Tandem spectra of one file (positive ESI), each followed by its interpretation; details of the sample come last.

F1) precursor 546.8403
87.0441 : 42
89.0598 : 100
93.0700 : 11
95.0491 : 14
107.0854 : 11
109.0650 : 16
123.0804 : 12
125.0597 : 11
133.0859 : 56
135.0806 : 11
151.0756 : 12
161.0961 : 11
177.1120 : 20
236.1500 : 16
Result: By mass alone: 133.0859 C6H13O3+, 109.0650 C7H9O+, 95.0491 C6H7O+, 89.0598 C4H9O2+, 87.0441 C4H7O2+. Retention time: 5.7 min.

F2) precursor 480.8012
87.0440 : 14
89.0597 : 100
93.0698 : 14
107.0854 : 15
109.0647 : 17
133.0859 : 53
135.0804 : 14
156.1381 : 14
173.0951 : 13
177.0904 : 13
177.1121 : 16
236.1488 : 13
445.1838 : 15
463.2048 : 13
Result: By mass alone: 135.0804 C9H11O+, 133.0859 C6H13O3+, 109.0647 C7H9O+, 107.0854 C8H11+, 89.0597 C4H9O2+. Retention time: 5.5 min.

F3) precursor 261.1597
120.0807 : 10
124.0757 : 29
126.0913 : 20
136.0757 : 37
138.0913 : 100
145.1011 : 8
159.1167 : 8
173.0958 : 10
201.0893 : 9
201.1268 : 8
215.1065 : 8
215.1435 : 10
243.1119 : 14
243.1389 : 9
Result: C15H21N2O2+; most likely C15H20N2O2 as [M+H]+. No structure assigned. Retention time: 5.9 min.

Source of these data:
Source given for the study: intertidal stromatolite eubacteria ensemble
Mass spectrometer: Q Exactive
Sample metadata: extract: methanol (100%); method: C18 reverse phase, positive ESI, Q Exactive; material: pool water (dissolved organic matter); setting: stromatolite barrage pool; site: S10
Title: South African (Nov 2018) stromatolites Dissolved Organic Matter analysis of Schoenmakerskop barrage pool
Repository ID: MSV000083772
